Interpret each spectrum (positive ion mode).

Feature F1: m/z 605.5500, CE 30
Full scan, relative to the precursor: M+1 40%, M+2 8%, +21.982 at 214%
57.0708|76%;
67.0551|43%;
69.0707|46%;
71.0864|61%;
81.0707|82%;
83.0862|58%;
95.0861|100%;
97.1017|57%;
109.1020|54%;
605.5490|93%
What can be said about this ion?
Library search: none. Formula candidates: C39H73O4+ (score 0.88, explains 86%). Top candidate: [M+H]+ of C39H72O4. Under C39H73O4+: assigned ions: 109.1020 C8H13+, 97.1017 C7H13+, 95.0861 C7H11+, 83.0862 C6H11+, 81.0707 C6H9+, 71.0864 C5H11+, 69.0707 C5H9+, 67.0551 C5H7+, 57.0708 C4H9+. Elutes at 158 s.

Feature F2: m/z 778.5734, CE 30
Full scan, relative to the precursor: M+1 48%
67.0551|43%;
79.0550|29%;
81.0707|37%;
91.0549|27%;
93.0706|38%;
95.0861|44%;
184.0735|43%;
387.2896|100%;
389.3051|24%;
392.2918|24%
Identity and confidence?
Composition C45H81NO7P+; not identified further. Elutes at 178 s.
Peak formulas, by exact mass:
  m/z 67.0551 C5H7+
  m/z 79.0550 C6H7+
  m/z 81.0707 C6H9+
  m/z 91.0549 C7H7+
  m/z 93.0706 C7H9+
  m/z 95.0861 C7H11+
  m/z 184.0735 C5H15NO4P+

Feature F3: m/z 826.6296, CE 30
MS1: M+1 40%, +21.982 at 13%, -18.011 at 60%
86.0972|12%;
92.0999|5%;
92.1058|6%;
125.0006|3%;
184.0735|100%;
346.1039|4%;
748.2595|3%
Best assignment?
Tentative composition C47H89NO8P+. Elutes at 178 s.
Peak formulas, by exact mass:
  m/z 86.0972 C5H12N+
  m/z 184.0735 C5H15NO4P+

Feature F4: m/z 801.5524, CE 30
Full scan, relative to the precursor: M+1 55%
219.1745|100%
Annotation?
Likely Irganox 3114, CC(C)(C)c1cc(Cn2c(=O)n(Cc3cc(C(C)(C)C)c(O)c(C(C)(C)C)c3)c(=O)n(Cc3cc(C(C)(C)C)c(O)c(C(C)(C)C)c3)c2=O)cc(C(C)(C)C)c1O (C48H69N3O6, [M+NH4]+). A better scan would help confirm this. Elutes at 156 s.
Peak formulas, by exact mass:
  m/z 219.1745 C13H21N3+•
Possible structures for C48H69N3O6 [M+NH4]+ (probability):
  Irganox 3114, CC(C)(C)c1cc(Cn2c(=O)n(Cc3cc(C(C)(C)C)c(O)c(C(C)(C)C)c3)c(=O)n(Cc3cc(C(C)(C)C)c(O)c(C(C)(C)C)c3)c2=O)cc(C(C)(C)C)c1O: 0.76
  none of these: 0.24

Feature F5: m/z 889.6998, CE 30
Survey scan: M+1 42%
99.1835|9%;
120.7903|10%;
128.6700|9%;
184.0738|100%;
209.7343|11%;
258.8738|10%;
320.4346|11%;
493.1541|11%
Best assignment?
Likely the lipid PS O-43:2 (C49H94NO9P, [M+NH4]+). Elutes at 169 s.
Peak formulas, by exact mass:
  m/z 184.0738 C5H15NO4P+

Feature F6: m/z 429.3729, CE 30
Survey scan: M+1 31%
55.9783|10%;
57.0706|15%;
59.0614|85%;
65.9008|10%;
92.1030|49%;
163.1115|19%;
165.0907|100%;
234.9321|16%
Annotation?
Tentative composition C29H49O2+. A better scan would help confirm this. Some main peaks are unassigned, so the spectrum may be mixed. Elutes at 157 s.

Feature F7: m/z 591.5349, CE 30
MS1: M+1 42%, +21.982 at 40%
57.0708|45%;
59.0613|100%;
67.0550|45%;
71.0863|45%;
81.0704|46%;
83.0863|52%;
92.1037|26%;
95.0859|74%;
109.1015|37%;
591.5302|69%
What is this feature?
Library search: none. No confident formula. By mass alone: 109.1015 C8H13+, 95.0859 C7H11+, 83.0863 C6H11+, 81.0704 C6H9+, 71.0863 C5H11+, 67.0550 C5H7+, 59.0613 C2H7N2+, 57.0708 C4H9+. Elutes at 156 s.

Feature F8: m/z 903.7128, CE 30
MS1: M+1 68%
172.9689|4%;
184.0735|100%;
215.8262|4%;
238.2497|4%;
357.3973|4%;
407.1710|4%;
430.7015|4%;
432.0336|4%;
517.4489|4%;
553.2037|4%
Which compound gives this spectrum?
Likely the lipid PC 42:2;O (C50H96NO9P, [M+NH4]+). A better scan would help confirm this. Elutes at 172 s.
Peak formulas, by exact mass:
  m/z 184.0735 C5H15NO4P+

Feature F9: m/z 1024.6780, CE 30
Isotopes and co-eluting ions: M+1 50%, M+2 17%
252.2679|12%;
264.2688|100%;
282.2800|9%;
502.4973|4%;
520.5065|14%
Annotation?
Composition C52H98NO18+; not identified further. A better scan would help confirm this. Elutes at 156 s.

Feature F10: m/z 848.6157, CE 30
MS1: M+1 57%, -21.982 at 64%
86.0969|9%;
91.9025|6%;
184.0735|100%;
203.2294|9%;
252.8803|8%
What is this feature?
Tentative composition C49H87NO8P+. Elutes at 171 s.
Peak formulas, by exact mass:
  m/z 86.0969 C5H12N+
  m/z 184.0735 C5H15NO4P+

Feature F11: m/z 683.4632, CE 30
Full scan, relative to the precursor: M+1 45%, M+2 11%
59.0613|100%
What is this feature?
Tentative composition C40H63N2O7+. Another ion of the same compound would help confirm this. Elutes at 157 s.
Peak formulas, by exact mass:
  m/z 59.0613 C2H7N2+

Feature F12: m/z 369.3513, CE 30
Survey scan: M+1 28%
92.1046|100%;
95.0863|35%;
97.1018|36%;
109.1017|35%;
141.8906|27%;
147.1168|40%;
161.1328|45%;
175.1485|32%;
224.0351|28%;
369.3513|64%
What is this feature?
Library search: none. No confident formula. By mass alone: 161.1328 C12H17+, 109.1017 C8H13+, 97.1018 C7H13+, 95.0863 C7H11+. Elutes at 165 s.

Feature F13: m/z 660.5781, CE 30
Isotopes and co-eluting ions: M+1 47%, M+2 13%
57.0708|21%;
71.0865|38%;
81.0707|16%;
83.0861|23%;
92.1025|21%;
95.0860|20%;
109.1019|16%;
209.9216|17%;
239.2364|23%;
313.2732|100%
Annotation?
C38H78NO7+; most likely C38H74O7 as [M+NH4]+. No structure assigned. Elutes at 181 s.

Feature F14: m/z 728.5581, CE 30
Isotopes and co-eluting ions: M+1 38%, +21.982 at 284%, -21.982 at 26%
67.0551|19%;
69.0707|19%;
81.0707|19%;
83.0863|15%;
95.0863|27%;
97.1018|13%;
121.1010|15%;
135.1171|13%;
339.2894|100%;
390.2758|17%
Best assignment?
C41H79NO7P+; most likely C41H78NO7P as [M+H]+. No structure assigned. Elutes at 177 s.
Peak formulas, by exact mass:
  m/z 67.0551 C5H7+
  m/z 69.0707 C5H9+
  m/z 81.0707 C6H9+
  m/z 83.0863 C6H11+
  m/z 95.0863 C7H11+
  m/z 97.1018 C7H13+
  m/z 121.1010 C9H13+
  m/z 135.1171 C10H15+

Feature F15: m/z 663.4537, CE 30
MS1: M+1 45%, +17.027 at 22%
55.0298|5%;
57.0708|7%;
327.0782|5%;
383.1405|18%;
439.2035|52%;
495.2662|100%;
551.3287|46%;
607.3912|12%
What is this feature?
Composition C42H64O4P+; not identified further. A better scan would help confirm this. Elutes at 182 s.

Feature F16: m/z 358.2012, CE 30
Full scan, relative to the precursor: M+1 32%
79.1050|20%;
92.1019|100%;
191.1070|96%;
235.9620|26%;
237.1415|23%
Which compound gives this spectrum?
Tentative composition C21H28NO4+. Some main peaks are unassigned, so the spectrum may be mixed. Elutes at 166 s.

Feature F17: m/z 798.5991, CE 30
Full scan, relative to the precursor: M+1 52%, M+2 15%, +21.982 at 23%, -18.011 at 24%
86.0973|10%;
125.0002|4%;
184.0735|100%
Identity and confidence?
Tentative composition C45H85NO8P+. Elutes at 170 s.
Peak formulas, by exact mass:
  m/z 86.0973 C5H12N+
  m/z 125.0002 C2H6O4P+
  m/z 184.0735 C5H15NO4P+

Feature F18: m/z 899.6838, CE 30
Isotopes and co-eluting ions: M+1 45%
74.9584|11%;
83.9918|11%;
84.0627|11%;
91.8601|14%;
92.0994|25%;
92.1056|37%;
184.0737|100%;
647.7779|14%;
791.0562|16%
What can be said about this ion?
Tentative composition C48H97N2NaO9P+. Another ion of the same compound would help confirm this. Some main peaks are unassigned, so the spectrum may be mixed. Elutes at 165 s.

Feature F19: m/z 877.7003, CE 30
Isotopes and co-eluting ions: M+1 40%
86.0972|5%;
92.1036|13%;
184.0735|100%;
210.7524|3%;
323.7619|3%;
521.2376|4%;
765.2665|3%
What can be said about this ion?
A weak lead: PS O-42:1, C48H94NO9P, [M+NH4]+. A better scan would help confirm this. Elutes at 173 s.
Peak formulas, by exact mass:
  m/z 86.0972 C5H12N+
  m/z 184.0735 C5H15NO4P+

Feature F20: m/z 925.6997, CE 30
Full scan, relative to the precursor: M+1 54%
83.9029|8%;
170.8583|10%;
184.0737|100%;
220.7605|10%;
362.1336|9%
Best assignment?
C52H98N2O9P+; most likely C52H94NO9P as [M+NH4]+. No structure assigned. Elutes at 167 s.
Peak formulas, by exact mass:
  m/z 184.0737 C5H15NO4P+
Possible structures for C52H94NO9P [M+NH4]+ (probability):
  CCCCCCCCCCCCCCCC(=O)OCC(COP(=O)([O-])OCC[N+](C)(C)C)OC(=O)OC1CCC2(C)C(=CCC3C2CCC2(C)C(C(C)CCCC(C)C)CCC32)C1: 0.07
  none of these: 0.93

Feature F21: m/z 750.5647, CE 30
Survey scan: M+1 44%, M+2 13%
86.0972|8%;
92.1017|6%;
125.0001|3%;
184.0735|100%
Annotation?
Composition C40H81NO9P+; not identified further. Likely class: Glycerophospholipids. Elutes at 159 s.
Peak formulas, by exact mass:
  m/z 86.0972 C5H12N+
  m/z 184.0735 C5H15NO4P+

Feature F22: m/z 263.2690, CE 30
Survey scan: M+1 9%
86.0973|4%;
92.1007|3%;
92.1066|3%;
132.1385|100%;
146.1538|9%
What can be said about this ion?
Tentative composition C14H35N2O2+. A better scan would help confirm this. Elutes at 164 s.
Peak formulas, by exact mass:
  m/z 132.1385 C7H18NO+
  m/z 146.1538 C8H20NO+

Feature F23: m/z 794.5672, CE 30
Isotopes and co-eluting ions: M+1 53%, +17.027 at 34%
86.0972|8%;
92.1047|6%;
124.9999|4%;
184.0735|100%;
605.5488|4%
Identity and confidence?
Composition C45H81NO8P+; not identified further. A better scan would help confirm this. Elutes at 165 s.
Peak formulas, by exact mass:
  m/z 86.0972 C5H12N+
  m/z 124.9999 C2H6O4P+
  m/z 184.0735 C5H15NO4P+

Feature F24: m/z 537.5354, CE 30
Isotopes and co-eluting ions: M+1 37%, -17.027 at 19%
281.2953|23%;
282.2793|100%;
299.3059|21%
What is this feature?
Tentative composition C34H69N2O2+. A better scan would help confirm this. Elutes at 179 s.

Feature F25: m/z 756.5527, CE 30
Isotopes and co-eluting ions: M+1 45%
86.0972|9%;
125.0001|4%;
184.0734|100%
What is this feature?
C42H79NO8P+; most likely C42H78NO8P as [M+H]+. No structure assigned. Elutes at 163 s.
Peak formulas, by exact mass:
  m/z 86.0972 C5H12N+
  m/z 184.0734 C5H15NO4P+

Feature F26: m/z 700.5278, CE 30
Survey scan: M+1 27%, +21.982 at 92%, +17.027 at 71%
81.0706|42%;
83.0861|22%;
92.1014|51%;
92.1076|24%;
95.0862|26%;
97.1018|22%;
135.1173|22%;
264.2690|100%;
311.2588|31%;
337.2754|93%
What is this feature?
Composition C39H75NO7P+; not identified further. Elutes at 171 s.
Peak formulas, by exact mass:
  m/z 81.0706 C6H9+
  m/z 83.0861 C6H11+
  m/z 95.0862 C7H11+
  m/z 97.1018 C7H13+
  m/z 135.1173 C10H15+
  m/z 311.2588 C19H35O3+
  m/z 337.2754 C21H37O3+

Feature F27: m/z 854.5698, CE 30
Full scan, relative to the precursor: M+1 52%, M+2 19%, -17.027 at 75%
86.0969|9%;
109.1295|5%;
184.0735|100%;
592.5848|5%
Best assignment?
Likely the lipid PC 42:9;O (C50H82NO9P, [M+H-H2O]+). Elutes at 159 s.
Peak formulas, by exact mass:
  m/z 86.0969 C5H12N+
  m/z 184.0735 C5H15NO4P+
  m/z 592.5848 C42H74N+

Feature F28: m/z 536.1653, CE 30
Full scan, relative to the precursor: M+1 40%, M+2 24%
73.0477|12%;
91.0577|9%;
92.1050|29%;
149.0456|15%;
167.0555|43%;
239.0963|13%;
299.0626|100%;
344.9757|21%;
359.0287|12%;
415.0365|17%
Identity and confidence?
Reads as siloxane background ion. Elutes at 172 s.

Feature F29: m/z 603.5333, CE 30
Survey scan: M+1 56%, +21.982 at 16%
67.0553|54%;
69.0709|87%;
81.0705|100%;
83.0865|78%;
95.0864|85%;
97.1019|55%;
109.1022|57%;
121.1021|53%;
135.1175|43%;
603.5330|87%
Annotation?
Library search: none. No confident formula. By mass alone: 135.1175 C10H15+, 121.1021 C9H13+, 109.1022 C8H13+, 97.1019 C7H13+, 95.0864 C7H11+, 83.0865 C6H11+, 81.0705 C6H9+. Elutes at 174 s.

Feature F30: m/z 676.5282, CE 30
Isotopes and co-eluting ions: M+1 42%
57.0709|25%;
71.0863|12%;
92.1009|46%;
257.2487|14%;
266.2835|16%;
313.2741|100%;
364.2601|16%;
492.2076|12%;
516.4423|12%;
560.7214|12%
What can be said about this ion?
Composition C37H75NO7P+; not identified further. A better scan would help confirm this. Elutes at 180 s.

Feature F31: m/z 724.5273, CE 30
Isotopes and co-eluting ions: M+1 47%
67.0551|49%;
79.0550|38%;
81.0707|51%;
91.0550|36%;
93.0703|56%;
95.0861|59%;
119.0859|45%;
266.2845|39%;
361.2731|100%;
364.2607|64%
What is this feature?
Composition C41H75NO7P+; not identified further. Likely class: Glycerophospholipids. Elutes at 175 s.
Peak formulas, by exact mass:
  m/z 67.0551 C5H7+
  m/z 79.0550 C6H7+
  m/z 81.0707 C6H9+
  m/z 91.0550 C7H7+
  m/z 93.0703 C7H9+
  m/z 95.0861 C7H11+
  m/z 119.0859 C9H11+

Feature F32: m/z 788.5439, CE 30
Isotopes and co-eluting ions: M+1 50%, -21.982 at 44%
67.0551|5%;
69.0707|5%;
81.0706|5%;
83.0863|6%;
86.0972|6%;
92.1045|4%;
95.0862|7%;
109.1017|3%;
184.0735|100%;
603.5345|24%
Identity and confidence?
Tentative composition C40H80NNaO10P+. Another ion of the same compound would help confirm this. Elutes at 157 s.
Peak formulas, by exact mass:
  m/z 67.0551 C5H7+
  m/z 69.0707 C5H9+
  m/z 81.0706 C6H9+
  m/z 83.0863 C6H11+
  m/z 86.0972 C5H12N+
  m/z 95.0862 C7H11+
  m/z 603.5345 C37H72NaO4+

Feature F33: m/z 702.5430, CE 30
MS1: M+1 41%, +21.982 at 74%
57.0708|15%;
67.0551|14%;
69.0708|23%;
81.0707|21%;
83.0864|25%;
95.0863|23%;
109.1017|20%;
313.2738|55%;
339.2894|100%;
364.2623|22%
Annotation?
Composition C39H77NO7P+; not identified further. Likely class: Glycerophospholipids. Elutes at 181 s.
Peak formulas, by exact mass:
  m/z 57.0708 C4H9+
  m/z 67.0551 C5H7+
  m/z 69.0708 C5H9+
  m/z 81.0707 C6H9+
  m/z 83.0864 C6H11+
  m/z 95.0863 C7H11+
  m/z 109.1017 C8H13+
  m/z 364.2623 C18H39NO4P+

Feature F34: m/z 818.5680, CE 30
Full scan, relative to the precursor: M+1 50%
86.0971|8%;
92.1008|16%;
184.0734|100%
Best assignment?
C47H81NO8P+; most likely C47H82NO9P as [M+H-H2O]+. No structure assigned. Likely class: Glycerophospholipids. Elutes at 161 s.
Peak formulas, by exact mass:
  m/z 86.0971 C5H12N+
  m/z 184.0734 C5H15NO4P+

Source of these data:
Sample origin: Homo sapiens
MS platform: Thermo Q Exactive Orbitrap
Method: positive ion mode, C18 reversed phase
Strain: A375
Extract: methanol
Material: melanoma cells
Sample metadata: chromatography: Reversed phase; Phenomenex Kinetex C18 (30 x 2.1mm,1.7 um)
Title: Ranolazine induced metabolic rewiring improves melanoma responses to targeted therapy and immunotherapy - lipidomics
